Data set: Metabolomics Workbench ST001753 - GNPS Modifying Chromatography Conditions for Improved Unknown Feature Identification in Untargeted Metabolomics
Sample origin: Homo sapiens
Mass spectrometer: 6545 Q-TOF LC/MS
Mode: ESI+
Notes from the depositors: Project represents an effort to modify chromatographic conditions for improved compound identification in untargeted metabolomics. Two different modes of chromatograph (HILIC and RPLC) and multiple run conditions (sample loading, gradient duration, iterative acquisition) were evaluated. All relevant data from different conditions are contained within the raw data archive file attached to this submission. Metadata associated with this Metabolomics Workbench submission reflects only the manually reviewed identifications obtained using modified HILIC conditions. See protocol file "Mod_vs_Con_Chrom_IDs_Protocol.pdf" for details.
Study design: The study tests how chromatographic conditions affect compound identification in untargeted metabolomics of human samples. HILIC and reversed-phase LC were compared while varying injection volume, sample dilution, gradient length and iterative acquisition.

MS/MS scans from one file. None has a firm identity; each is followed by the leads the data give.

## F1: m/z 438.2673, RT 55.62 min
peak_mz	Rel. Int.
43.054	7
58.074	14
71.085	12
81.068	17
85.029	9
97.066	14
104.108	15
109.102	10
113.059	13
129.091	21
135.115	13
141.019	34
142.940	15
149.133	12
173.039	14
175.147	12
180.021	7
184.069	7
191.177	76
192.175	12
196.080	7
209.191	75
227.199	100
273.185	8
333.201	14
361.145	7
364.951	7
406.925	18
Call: Fragments with one fitting formula: 149.133 C11H17+, 141.019 C6H5O4+, 109.102 C8H13+, 104.108 C5H14NO+, 85.029 C4H5O2+, 71.085 C5H11+, 43.054 C3H7+.

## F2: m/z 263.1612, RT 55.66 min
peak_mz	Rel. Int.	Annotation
43.054	100	C3H7+
71.086	36	C5H11+
81.069	17	C6H9+
85.066	58
93.070	84	C7H9+
95.086	41	C7H11+
97.104	26
103.052	28
105.068	48
107.048	44	C7H7O+
107.085	34	C8H11+
123.008	27
143.083	26
149.057	28	C7H10NaO2+
157.875	18
163.075	20
164.997	24
191.071	35
192.077	38
200.986	19
201.863	90
203.138	26
207.099	50	C10H16NaO3+
207.121	32
217.156	36	C13H22NaO+
228.143	17
233.040	27
245.150	27	C14H22NaO2+
Call: Tentative composition C14H24NaO3+. This spectrum alone may not be enough to confirm it.

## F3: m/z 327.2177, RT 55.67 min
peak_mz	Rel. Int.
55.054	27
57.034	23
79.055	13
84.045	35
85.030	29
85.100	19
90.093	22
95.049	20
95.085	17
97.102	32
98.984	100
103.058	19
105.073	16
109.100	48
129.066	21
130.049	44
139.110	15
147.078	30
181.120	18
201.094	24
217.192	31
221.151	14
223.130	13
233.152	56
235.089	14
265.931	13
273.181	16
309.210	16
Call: Fragments with one fitting formula: 97.102 C7H13+, 95.085 C7H11+, 85.100 C6H13+, 84.045 C4H6NO+, 79.055 C6H7+, 57.034 C3H5O+, 55.054 C4H7+. Commonly read as 84.045 (glutamate or glutamine fragment), though other structures fit.

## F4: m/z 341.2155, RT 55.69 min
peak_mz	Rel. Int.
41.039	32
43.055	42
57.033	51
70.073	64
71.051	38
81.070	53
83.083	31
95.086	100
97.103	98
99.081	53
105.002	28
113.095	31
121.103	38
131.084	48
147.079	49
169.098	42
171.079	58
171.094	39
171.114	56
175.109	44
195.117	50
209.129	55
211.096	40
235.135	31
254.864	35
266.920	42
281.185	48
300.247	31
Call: Fragments with one fitting formula: 95.086 C7H11+, 81.070 C6H9+, 57.033 C3H5O+, 43.055 C3H7+, 41.039 C3H5+.

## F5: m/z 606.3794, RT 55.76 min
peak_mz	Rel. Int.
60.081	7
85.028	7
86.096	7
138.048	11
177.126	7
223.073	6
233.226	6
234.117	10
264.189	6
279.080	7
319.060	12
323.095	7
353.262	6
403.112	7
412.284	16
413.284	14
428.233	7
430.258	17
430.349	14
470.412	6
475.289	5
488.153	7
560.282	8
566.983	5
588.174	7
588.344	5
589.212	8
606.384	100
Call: Losses from the precursor: C6H8O6 to 430.349. Fragments with one fitting formula: 86.096 C5H12N+, 60.081 C3H10N+. Commonly read as 86.096 (leucine or isoleucine immonium), though other structures fit.

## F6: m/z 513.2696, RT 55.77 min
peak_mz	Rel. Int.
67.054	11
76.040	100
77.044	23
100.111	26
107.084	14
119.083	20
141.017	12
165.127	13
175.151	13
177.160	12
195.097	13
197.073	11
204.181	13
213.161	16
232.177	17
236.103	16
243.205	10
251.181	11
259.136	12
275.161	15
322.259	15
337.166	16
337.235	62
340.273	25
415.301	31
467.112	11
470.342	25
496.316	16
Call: Losses from the precursor: C6H8O6 to 337.235. Fragments with one fitting formula: 100.111 C6H14N+, 76.040 C2H6NO2+, 67.054 C5H7+.

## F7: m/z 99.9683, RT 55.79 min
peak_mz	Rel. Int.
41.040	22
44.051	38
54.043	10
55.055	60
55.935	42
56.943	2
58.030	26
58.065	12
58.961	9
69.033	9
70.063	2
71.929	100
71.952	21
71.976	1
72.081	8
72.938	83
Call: Not annotated.

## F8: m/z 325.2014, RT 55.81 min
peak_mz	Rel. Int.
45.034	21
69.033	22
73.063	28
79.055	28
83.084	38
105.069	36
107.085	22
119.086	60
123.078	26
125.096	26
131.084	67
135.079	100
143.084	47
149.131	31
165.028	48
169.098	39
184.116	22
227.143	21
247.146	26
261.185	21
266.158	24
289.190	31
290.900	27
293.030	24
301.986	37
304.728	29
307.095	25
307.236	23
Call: Losses from the precursor: CH2O2 + H2O to 261.185. Fragments with one fitting formula: 119.086 C9H11+, 107.085 C8H11+, 79.055 C6H7+, 45.034 C2H5O+.

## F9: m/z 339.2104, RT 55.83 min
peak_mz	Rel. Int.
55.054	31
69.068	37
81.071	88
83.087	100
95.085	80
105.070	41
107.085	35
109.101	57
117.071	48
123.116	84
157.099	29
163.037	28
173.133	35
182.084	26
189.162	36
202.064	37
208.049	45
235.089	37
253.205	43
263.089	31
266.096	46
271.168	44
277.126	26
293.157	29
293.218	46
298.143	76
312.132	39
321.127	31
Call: Fragments with one fitting formula: 173.133 C13H17+, 123.116 C9H15+, 109.101 C8H13+, 107.085 C8H11+, 105.070 C8H9+, 81.071 C6H9+, 55.054 C4H7+.

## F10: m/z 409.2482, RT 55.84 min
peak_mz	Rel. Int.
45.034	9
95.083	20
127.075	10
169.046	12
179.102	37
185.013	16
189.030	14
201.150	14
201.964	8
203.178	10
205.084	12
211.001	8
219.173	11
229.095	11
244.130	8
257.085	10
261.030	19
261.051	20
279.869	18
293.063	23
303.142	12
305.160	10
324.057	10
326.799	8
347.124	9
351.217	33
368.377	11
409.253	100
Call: Fragments with one fitting formula: 45.034 C2H5O+.

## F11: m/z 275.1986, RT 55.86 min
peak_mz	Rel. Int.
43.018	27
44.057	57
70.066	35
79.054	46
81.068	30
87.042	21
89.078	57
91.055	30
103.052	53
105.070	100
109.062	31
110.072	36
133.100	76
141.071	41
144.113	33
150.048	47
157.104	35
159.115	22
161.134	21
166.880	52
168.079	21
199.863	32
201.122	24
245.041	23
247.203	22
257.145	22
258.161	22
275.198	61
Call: Losses from the precursor: CO to 247.203. Fragments with one fitting formula: 79.054 C6H7+, 43.018 C2H3O+.

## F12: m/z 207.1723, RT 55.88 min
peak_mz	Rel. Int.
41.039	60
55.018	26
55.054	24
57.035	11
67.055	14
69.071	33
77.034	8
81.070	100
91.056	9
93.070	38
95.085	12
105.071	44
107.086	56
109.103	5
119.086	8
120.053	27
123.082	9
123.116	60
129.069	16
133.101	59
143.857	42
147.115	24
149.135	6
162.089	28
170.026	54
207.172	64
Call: Fragments with one fitting formula: 133.101 C10H13+, 95.085 C7H11+, 93.070 C7H9+, 81.070 C6H9+, 55.054 C4H7+, 41.039 C3H5+.

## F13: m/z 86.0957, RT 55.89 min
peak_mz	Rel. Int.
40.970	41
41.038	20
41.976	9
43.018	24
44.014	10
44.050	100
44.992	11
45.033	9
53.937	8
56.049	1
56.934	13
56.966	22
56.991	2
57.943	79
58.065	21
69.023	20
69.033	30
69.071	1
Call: Tentative composition C5H12N+. This spectrum alone may not be enough to confirm it. Some main peaks are unassigned, so the spectrum may be mixed.

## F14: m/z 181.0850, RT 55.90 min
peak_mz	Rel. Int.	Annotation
42.034	4
43.018	11	C2H3O+
45.033	5	C2H5O+
55.054	5	C4H7+
65.040	13
71.047	3
79.054	2
83.060	9
94.943	6
95.049	7	C6H7O+
96.053	2
96.973	9
105.069	7	C8H9+
107.083	9
110.071	15
111.077	3
119.075	10
121.062	6
121.101	11
124.050	10
124.992	9
133.911	3
135.081	100	C9H11O+
138.063	12
163.066	9
Call: Likely formula C10H12O3 ([M+H]+, ion C10H13O3+).

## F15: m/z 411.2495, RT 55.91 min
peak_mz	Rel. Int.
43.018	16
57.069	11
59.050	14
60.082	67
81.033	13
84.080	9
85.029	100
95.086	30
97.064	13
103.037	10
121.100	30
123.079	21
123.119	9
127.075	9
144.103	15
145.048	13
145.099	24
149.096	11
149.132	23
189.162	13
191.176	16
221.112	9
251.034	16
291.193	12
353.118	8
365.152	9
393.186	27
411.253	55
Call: Fragments with one fitting formula: 144.103 C7H14NO2+, 95.086 C7H11+, 85.029 C4H5O2+, 84.080 C5H10N+, 59.050 C3H7O+, 57.069 C4H9+, 43.018 C2H3O+. Commonly read as 85.029 (the acylcarnitine marker), though other structures fit.

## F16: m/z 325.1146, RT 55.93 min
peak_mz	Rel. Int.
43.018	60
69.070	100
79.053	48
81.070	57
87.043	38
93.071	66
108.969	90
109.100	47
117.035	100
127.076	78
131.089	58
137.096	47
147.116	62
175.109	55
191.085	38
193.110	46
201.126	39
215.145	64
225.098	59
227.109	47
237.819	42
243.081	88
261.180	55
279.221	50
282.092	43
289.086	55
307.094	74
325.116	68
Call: Fragments with one fitting formula: 87.043 C4H7O2+, 81.070 C6H9+, 69.070 C5H9+, 43.018 C2H3O+.

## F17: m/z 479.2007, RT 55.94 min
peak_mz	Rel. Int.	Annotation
55.055	3
71.049	3
96.089	2
121.083	3
152.071	5	C8H10NO2+
153.080	3
194.080	47	C10H12NO3+
220.097	4	C12H14NO3+
244.113	5	C18H14N+
269.129	7	C16H17N2O2+
283.104	7
285.120	11
286.126	16
287.137	100	C16H19N2O3+
297.122	8	C17H17N2O3+
298.126	14
299.138	92	C17H19N2O3+
302.125	3
378.178	4
388.160	4
406.171	3
433.191	3
450.204	7
451.206	52	C22H31N2O8+
452.209	6
461.188	47	C23H29N2O8+
462.190	8
479.200	64	precursor
Call: Tentative composition C23H31N2O9+.

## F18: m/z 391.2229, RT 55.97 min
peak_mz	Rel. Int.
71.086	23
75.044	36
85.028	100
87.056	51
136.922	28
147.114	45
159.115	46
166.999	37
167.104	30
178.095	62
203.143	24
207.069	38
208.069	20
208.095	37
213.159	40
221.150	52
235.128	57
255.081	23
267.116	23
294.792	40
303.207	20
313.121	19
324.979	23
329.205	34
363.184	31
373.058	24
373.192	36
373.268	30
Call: Fragments with one fitting formula: 87.056 C3H7N2O+, 85.028 C4H5O2+, 75.044 C3H7O2+, 71.086 C5H11+.

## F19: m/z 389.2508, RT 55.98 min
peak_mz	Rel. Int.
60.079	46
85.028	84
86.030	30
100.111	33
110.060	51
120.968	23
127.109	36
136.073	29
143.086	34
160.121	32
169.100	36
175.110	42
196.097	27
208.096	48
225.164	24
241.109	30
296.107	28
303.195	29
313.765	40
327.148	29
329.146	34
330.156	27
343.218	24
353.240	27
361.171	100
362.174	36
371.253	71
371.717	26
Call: Fragments with one fitting formula: 143.086 C11H11+, 100.111 C6H14N+, 85.028 C4H5O2+, 60.079 C3H10N+. Commonly read as 85.028 (the acylcarnitine marker), though other structures fit.
